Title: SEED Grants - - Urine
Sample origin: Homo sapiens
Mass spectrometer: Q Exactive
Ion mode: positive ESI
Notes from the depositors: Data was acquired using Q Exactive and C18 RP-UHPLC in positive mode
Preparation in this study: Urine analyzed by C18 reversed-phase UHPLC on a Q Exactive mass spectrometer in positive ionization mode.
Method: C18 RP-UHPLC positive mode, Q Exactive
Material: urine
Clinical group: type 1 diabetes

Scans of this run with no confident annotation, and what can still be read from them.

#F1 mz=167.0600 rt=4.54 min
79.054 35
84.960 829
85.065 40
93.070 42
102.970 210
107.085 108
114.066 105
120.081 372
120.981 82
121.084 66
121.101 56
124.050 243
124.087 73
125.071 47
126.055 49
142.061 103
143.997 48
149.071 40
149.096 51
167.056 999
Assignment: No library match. No formula scored well.

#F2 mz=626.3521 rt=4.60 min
76.039 135 C2H6NO2+
97.064 41 C6H9O+
107.085 90 C8H11+
119.085 42 C9H11+
135.117 89 C10H15+
141.018 94 C6H5O4+
149.132 49 C11H17+
158.081 53 C7H12NO3+
159.117 78 C12H15+
177.127 111 C12H17O+
201.164 43 C15H21+
215.180 109
321.258 183 C24H33+
339.268 232 C24H35O+
355.263 119 C24H35O2+
379.300 107 C27H39O+
397.310 218 C27H41O2+
414.300 999 C26H40NO3+
415.313 253
432.310 100 C26H42NO4+
433.330 137 C27H45O4+
Assignment: Ion C32H52NO11+, likely [M+H]+ of C32H51NO11; structure open. Class: Steroids and steroid derivatives. A better scan would help confirm this. Confidence 0.89.
Possible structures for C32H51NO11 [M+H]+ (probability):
- Glycochenodeoxycholic acid 3-glucuronide, CC(CCC(=O)NCC(=O)O)C1CCC2C3C(O)CC4CC(OC5OC(C(=O)O)C(O)C(O)C5O)CCC4(C)C3CCC12C 15%
- CC(CCC(=O)NCC(=O)O)C1CCC2C3CCC4CC(OC5OC(C(=O)O)C(O)C(O)C5O)CCC4(C)C3CC(O)C12C (in silico) 10%
- something else 75%

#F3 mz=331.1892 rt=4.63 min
60.081 115
67.054 102 C5H7+
69.070 62 C5H9+
81.070 169 C6H9+
83.086 58 C6H11+
85.028 999 C4H5O2+
86.032 331
87.032 196
95.085 49 C7H11+
121.101 67 C9H13+
123.117 126 C9H15+
130.050 185
162.022 66
164.037 51
169.065 51 C12H9O+
222.185 52
228.232 47
240.195 217
244.136 68
271.179 88
272.130 90
331.189 93 C20H27O4+ (precursor)
Assignment: Tentative composition C20H27O4+. Confidence 0.83.

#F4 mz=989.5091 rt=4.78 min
109.101 42 C8H13+
121.101 149 C9H13+
133.101 43 C10H13+
147.116 48 C11H15+
255.210 169 C19H27+
273.221 272 C19H29O+
301.215 263 C20H29O2+
319.226 999 C20H31O3+
320.229 90
Assignment: Tentative composition C52H77O18+. This ion alone may not settle the call. Confidence 0.81.

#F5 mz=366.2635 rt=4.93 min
60.081 229 C3H10N+
67.055 45 C5H7+
81.070 123 C6H9+
85.028 999 C4H5O2+
95.086 47 C7H11+
103.039 77 C4H7O3+
107.086 52 C8H11+
109.101 43 C8H13+
121.101 133 C9H13+
145.101 478 C11H13+
157.050 46 C7H9O4+
163.149 80 C12H19+
187.148 219 C14H19+
189.091 62 C12H13O2+
202.107 47 C9H16NO4+
205.160 59
366.264 763 C21H36NO4+ (precursor)
Assignment: Probably CAR 14:3, C21H35NO4, as [M+H]+. Confidence 0.77.

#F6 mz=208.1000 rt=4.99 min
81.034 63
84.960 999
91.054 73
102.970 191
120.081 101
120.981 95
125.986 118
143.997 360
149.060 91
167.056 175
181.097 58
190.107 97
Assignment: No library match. No formula scored well.

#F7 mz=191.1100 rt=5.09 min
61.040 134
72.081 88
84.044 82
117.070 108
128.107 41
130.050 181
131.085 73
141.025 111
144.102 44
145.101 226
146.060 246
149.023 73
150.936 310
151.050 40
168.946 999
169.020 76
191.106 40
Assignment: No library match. No formula scored well.

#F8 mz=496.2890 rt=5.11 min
62.060 47
95.086 69 C7H11+
97.101 437 C7H13+
114.066 319
147.079 121
163.112 59 C11H15O+
175.112 518 C12H15O+
189.127 563 C13H17O+
203.143 110 C14H19O+
285.220 999 C20H29O+
286.056 65 C11H12NO8+
477.262 72
Assignment: Tentative composition C26H42NO8+. Confidence 0.78.
